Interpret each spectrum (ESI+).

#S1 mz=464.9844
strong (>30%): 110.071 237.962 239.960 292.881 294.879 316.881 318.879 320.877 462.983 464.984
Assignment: Likely inorganic or metal-containing ion. Estimated probability 0.80. Observed at 6.4 min.

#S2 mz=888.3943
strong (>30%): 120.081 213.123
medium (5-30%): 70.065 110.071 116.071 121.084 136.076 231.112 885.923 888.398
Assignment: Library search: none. No confident formula. Fragments with one fitting formula: 120.081 C8H10N+, 116.071 C5H10NO2+, 70.065 C4H8N+. Commonly read as 120.081 (phenylalanine immonium), 70.065 (proline immonium), though other structures fit. Observed at 6.1 min.

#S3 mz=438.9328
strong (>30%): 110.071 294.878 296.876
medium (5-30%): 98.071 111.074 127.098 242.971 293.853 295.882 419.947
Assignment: Likely inorganic or metal-containing ion. Estimated probability 0.80. Observed at 6.1 min.

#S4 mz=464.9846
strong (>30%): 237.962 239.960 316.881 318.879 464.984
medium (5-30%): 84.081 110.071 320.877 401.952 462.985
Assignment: Likely inorganic or metal-containing ion. Estimated probability 0.80. Observed at 6.4 min.

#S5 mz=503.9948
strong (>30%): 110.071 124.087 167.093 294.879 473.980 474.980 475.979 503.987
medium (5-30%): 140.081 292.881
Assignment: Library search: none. No confident formula. Precursor loses CH2O to 473.980. Observed at 6.2 min.

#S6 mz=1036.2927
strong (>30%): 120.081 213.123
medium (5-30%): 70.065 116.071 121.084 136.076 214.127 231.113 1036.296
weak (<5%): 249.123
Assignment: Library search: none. No confident formula. Fragments with one fitting formula: 120.081 C8H10N+, 116.071 C5H10NO2+, 70.065 C4H8N+. Commonly read as 120.081 (phenylalanine immonium), 70.065 (proline immonium), though other structures fit. Observed at 6.1 min.

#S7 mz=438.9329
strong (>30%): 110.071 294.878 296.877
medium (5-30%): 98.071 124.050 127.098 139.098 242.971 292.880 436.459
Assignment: Likely inorganic or metal-containing ion. Estimated probability 0.80. Observed at 6.3 min.

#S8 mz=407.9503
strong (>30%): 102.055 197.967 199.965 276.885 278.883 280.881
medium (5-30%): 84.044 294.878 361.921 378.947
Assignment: Likely inorganic or metal-containing ion. Estimated probability 0.80. Observed at 6.2 min.

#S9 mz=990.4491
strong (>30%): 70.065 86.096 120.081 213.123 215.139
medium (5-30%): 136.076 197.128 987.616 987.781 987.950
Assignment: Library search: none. No confident formula. Fragments with one fitting formula: 86.096 C5H12N+, 70.065 C4H8N+. Commonly read as 86.096 (leucine or isoleucine immonium), 70.065 (proline immonium), though other structures fit. Observed at 6.3 min.

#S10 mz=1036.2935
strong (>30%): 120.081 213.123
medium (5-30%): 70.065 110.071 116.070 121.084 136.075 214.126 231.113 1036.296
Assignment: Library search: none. No confident formula. Fragments with one fitting formula: 116.070 C5H10NO2+, 70.065 C4H8N+. Commonly read as 70.065 (proline immonium), though other structures fit. Observed at 6.1 min.

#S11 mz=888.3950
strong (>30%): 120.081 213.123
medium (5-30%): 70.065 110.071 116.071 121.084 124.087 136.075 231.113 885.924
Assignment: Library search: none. No confident formula. Fragments with one fitting formula: 116.071 C5H10NO2+, 70.065 C4H8N+. Commonly read as 70.065 (proline immonium), though other structures fit. Observed at 6.1 min.

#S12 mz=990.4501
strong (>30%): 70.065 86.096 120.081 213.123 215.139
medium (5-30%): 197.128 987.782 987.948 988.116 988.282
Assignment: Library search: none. No confident formula. Fragments with one fitting formula: 86.096 C5H12N+, 70.065 C4H8N+. Commonly read as 86.096 (leucine or isoleucine immonium), 70.065 (proline immonium), though other structures fit. Observed at 6.4 min.

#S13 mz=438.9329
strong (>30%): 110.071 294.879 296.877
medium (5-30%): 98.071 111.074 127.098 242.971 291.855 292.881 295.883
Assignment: Likely inorganic or metal-containing ion. Estimated probability 0.80. Observed at 6.2 min.

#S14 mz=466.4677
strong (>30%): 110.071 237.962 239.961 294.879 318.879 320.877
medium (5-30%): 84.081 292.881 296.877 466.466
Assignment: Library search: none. No confident formula. Fragments with one fitting formula: 84.081 C5H10N+. Commonly read as 84.081 (lysine or pipecolate immonium), though other structures fit. Observed at 6.4 min.

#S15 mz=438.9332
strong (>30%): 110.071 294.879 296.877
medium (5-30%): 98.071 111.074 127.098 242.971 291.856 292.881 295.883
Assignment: Likely inorganic or metal-containing ion. Estimated probability 0.80. Observed at 6.3 min.

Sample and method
Organism: Pseudoceratina (sponge)
Study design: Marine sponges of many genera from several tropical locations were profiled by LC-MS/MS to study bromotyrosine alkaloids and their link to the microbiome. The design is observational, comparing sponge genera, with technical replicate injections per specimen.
Preparation in this study: Freeze-dried sponge tissue extracted in dichloromethane-methanol 1:1, resuspended in methanol; C18 reversed-phase UPLC, Bruker ImpactII Qq-TOF, positive ESI, data-dependent MS/MS.
Setting: Solomon Islands
Extract: dichloromethane-methanol (1:1)
Method: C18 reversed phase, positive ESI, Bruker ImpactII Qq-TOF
Material: frozen sponge tissue
Title: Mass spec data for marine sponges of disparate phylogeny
Tags: Marine sponge, Natural products
Repository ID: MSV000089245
